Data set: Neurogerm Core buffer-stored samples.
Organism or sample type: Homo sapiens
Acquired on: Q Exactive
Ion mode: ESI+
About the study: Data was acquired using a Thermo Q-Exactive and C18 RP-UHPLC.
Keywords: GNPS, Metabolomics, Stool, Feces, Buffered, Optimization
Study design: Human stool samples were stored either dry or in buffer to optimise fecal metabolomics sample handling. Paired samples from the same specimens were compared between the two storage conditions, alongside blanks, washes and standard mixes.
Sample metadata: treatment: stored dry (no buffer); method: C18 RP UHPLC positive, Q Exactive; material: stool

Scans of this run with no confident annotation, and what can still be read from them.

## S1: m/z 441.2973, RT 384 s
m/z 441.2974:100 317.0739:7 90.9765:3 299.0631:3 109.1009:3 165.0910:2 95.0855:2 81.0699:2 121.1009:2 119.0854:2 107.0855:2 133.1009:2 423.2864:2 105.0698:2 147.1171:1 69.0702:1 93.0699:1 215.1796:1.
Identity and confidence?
Neutral losses: H2O to 423.2864. Small ions: 109.1009 C8H13+, 95.0855 C7H11+, 81.0699 C6H9+.

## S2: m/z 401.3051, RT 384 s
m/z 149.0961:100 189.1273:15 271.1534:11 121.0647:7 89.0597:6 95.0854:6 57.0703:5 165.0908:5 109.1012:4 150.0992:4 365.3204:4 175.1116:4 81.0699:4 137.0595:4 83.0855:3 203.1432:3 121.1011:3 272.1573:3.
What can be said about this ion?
Assigned ions: 189.1273 C13H17O+, 165.0908 C10H13O2+, 149.0961 C10H13O+, 121.0647 C8H9O+, 95.0854 C7H11+, 57.0703 C4H9+. C26H41O3+; most likely C26H40O3 as [M+H]+. No structure assigned. Estimated probability 0.79.
Structure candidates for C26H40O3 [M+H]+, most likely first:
0.10 CC(=CCCC1(C)CCc2c(C)cc(C)c(C)c2O1)CCCC(C)CCC(=O)O (in silico)
0.90 something else

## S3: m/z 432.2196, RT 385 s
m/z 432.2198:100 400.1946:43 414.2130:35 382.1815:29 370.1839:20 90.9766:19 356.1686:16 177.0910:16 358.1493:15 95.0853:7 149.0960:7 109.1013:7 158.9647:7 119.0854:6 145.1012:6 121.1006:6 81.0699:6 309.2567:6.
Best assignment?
Neutral losses: CH4O to 400.1946. Small ions: 119.0854 C9H11+, 109.1013 C8H13+, 95.0853 C7H11+.

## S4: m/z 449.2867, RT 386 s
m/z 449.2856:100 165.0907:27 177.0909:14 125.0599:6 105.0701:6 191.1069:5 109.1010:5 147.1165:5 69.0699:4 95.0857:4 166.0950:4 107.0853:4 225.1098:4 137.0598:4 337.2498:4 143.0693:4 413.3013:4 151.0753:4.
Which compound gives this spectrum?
Tentatively CC(C)(C)CC(C)(C)c1ccc(OCCOCCOCCOCCOCCO)cc1 (C24H42O6, [M+Na]+). This ion alone may not settle the call. Estimated probability 0.51.

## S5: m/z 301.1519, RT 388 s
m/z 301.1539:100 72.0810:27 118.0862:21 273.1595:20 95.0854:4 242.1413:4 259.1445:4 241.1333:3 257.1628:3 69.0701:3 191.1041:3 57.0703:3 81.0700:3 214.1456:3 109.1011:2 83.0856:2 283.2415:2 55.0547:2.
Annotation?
Neutral losses: CO2 to 257.1628. Small ions: 118.0862 C5H12NO2+, 95.0854 C7H11+, 72.0810 C4H10N+.

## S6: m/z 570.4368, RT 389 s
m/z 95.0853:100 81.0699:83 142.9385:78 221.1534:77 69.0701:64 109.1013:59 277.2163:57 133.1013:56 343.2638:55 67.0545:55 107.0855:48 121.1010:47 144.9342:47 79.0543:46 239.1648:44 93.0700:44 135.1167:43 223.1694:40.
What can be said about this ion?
Small ions: 95.0853 C7H11+, 81.0699 C6H9+, 69.0701 C5H9+.

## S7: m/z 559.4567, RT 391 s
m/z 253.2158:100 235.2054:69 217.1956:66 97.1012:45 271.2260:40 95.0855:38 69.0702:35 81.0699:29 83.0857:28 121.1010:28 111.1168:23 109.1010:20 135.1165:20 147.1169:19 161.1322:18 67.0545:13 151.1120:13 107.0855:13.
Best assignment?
Peaks explained: 253.2158 C16H29O2+, 235.2054 C16H27O+, 217.1956 C16H25+. Tentative composition C32H63O7+. Estimated probability 0.53.
Structure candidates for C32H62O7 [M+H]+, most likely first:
0.07 O=C(O)CCCCCCCCC(O)CCCCCCOC(=O)CCCCCCCCC(O)CCCCCCO
0.06 O=C(O)CCCCCCCCC(CCCCCCO)OC(=O)CCCCCCCCC(O)CCCCCCO
0.87 something else

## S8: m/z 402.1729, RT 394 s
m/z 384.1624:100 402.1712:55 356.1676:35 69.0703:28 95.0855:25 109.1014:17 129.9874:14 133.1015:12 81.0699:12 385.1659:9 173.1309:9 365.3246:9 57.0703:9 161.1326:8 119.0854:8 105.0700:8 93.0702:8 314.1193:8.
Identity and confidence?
Neutral losses: H2O to 384.1624, CH2O2 to 356.1676. Tentative formulas, best first: C16H29NNaO9+, score 0.55; C22H28NO4S+, score 0.43. If right, neutral C16H29NO9, [M+Na]+. Under C16H29NNaO9+: peaks explained: 384.1624 C16H27NNaO8+, 356.1676 C15H27NNaO7+, 133.1015 C10H13+, 109.1014 C8H13+, 95.0855 C7H11+, 69.0703 C5H9+.

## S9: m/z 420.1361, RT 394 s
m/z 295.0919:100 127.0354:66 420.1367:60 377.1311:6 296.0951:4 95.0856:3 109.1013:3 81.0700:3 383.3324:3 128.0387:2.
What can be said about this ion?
Main product ions: 377.1311 C19H19F2N2O4+, 295.0919 C19H13F2O+. Likely Dolutegravir, CC1CCOC2Cn3cc(C(=O)NCc4ccc(F)cc4F)c(=O)c(O)c3C(=O)N12 (C20H19F2N3O5, [M+H]+). Likely class: Pyridines and derivatives. Estimated probability 0.86.
Structure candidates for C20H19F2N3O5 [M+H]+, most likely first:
0.86 Dolutegravir, CC1CCOC2Cn3cc(C(=O)NCc4ccc(F)cc4F)c(=O)c(O)c3C(=O)N12
0.05 COc1c2n(cc(C(=O)NCc3ccc(F)cc3F)c1=O)CC1OCC(C)N1C2=O
0.09 something else

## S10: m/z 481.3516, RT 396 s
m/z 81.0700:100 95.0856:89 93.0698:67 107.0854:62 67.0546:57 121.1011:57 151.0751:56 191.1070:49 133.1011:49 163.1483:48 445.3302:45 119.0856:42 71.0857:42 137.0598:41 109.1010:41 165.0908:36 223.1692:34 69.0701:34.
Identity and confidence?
Neutral losses: 2 H2O to 445.3302. Assigned ions: 121.1011 C9H13+, 107.0854 C8H11+, 95.0856 C7H11+, 93.0698 C7H9+, 81.0700 C6H9+, 67.0546 C5H7+. Tentative composition C28H49O6+. Estimated probability 0.89.

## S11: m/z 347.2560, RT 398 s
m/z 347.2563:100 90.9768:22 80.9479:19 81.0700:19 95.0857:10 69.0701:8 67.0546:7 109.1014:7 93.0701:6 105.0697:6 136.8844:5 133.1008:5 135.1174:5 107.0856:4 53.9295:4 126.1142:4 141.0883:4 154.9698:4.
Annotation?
Tentative composition C20H36NaO3+. This ion alone may not settle the call. Estimated probability 0.55.

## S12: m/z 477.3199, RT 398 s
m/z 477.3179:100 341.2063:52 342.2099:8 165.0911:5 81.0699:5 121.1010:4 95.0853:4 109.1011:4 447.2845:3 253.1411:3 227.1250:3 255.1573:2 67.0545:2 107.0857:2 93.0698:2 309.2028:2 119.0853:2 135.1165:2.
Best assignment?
Small ions: 121.1010 C9H13+, 95.0853 C7H11+, 81.0699 C6H9+.

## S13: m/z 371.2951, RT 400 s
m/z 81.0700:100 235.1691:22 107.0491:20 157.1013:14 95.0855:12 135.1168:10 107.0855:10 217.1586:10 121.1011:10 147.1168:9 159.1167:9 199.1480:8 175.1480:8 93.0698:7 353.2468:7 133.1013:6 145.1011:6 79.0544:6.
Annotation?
[M+H-2H2O]+ of C25H42O4; probably Methyl Deoxycholate, COC(=O)CCC(C)C1CCC2C3CCC4CC(O)CCC4(C)C3CC(O)C12C or a near isomer. Likely class: Steroids and steroid derivatives. This scan alone may not settle the call. Estimated probability 0.72.
Structure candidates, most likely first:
0.39 Methyl Deoxycholate, COC(=O)CCC(C)C1CCC2C3CCC4CC(O)CCC4(C)C3CC(O)C12C as [M+H-2H2O]+
0.05 COC(=O)CCC(C)C1CCC2C3C(O)CC4CC(O)CCC4(C)C3CCC12C as [M+H-2H2O]+
0.04 COC(=O)CCC(C)C1CCC2C3CCC4C=CCCC4(C)C3CC(O)C12C as [M+H-H2O]+
0.04 COC(=O)CCC(C)C1CCC2C3CCC4CC(O)CCC4(C)C3C(O)CC12C as [M+H-2H2O]+
0.03 CC(CCC(=O)O)C1(C)CCC2C3C(O)CC4CC(O)CCC4(C)C3CCC21C as [M+H-2H2O]+
0.45 something else

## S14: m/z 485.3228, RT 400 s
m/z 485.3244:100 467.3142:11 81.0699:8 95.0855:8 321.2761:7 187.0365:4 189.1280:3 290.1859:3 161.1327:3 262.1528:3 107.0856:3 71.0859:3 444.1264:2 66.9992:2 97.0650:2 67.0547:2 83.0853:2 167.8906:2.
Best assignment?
Neutral losses: H2O to 467.3142. Small ions: 161.1327 C12H17+, 95.0855 C7H11+, 81.0699 C6H9+. Tentative formulas, best first: C25H45N2O7+, score 0.32; C28H46NaO5+, score 0.13.

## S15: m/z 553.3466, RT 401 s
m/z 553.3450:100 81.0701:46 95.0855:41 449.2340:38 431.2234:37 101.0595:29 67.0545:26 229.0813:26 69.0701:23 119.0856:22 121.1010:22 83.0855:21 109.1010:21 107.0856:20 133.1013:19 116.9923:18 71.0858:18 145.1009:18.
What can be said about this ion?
Small ions: 95.0855 C7H11+, 81.0701 C6H9+, 67.0545 C5H7+.

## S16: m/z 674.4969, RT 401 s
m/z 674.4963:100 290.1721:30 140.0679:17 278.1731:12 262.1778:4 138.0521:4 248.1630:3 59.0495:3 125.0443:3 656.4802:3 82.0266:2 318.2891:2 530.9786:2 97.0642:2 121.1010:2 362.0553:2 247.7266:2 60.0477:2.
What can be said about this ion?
Small ions: 121.1010 C9H13+, 59.0495 C3H7O+.

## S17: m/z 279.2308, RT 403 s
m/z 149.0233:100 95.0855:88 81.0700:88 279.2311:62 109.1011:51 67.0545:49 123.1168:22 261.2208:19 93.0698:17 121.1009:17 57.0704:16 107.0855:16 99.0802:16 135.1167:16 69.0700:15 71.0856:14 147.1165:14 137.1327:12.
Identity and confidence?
Neutral losses: H2O to 261.2208. Main product ions: 95.0855 C7H11+, 81.0700 C6H9+. Composition C18H31O2+; not identified further. Likely class: Fatty Acyls. Estimated probability 1.00.

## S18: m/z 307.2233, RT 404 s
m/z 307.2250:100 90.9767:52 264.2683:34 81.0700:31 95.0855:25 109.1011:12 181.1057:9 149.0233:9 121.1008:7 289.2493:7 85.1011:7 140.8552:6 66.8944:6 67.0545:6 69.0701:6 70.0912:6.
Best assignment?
Composition C17H32NaO3+; not identified further. This ion alone may not settle the call.

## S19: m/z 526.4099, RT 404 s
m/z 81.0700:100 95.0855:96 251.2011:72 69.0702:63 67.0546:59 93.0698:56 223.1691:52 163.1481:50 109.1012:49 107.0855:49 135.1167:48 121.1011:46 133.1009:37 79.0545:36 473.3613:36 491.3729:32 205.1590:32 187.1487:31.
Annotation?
Neutral losses: H2O + NH3 to 491.3729. Peaks explained: 251.2011 C16H27O2+, 95.0855 C7H11+, 81.0700 C6H9+, 69.0702 C5H9+. Tentative composition C30H56NO6+. Estimated probability 0.59.

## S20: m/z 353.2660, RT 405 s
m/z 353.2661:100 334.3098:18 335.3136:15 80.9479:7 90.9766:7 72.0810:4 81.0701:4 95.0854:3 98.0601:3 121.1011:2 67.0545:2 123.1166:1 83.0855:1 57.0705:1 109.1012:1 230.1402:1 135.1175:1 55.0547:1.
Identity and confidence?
Tentative composition C21H37O4+. The call may need more than this one scan.

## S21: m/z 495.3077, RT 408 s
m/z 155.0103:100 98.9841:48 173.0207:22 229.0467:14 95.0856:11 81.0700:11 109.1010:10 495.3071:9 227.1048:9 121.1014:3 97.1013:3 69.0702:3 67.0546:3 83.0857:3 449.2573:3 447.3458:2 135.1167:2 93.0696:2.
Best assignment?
Peaks explained: 229.0467 C6H14O7P+, 173.0207 C3H10O6P+, 155.0103 C3H8O5P+, 98.9841 H4O4P+, 95.0856 C7H11+, 81.0700 C6H9+. C24H48O8P+; most likely C24H47O8P as [M+H]+. No structure assigned. Likely class: Glycerophospholipids. Estimated probability 0.99.

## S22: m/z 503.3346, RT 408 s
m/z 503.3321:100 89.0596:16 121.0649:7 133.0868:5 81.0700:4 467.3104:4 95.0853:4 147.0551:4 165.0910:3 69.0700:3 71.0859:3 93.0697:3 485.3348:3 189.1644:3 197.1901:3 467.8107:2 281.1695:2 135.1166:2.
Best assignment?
Small ions: 133.0868 C6H13O3+, 89.0596 C4H9O2+, 81.0700 C6H9+.

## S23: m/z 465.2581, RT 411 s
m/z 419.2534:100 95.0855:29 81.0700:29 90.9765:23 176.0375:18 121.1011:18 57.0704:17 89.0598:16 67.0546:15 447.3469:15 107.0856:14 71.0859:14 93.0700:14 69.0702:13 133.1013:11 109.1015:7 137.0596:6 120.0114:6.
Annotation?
Neutral losses: CH2O2 to 419.2534. Tentative formulas, best first: C24H37N2O7+, score 0.81. If right, neutral C24H36N2O7, [M+H]+. Under C24H37N2O7+: main product ions: 419.2534 C23H35N2O5+, 121.1011 C9H13+, 95.0855 C7H11+, 81.0700 C6H9+, 67.0546 C5H7+, 57.0704 C4H9+.

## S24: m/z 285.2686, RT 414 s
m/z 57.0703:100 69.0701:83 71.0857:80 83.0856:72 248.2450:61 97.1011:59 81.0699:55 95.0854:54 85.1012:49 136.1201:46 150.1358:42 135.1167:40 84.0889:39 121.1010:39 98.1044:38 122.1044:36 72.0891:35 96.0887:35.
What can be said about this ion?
Small ions: 71.0857 C5H11+, 69.0701 C5H9+, 57.0703 C4H9+.

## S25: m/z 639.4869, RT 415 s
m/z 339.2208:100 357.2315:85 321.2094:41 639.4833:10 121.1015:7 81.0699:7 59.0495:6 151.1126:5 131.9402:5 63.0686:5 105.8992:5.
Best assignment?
Small ions: 121.1015 C9H13+, 81.0699 C6H9+, 59.0495 C3H7O+. Tentative formulas, best first: C34H73O6P2+, score 0.42; C43H63N2O2+, score 0.08.
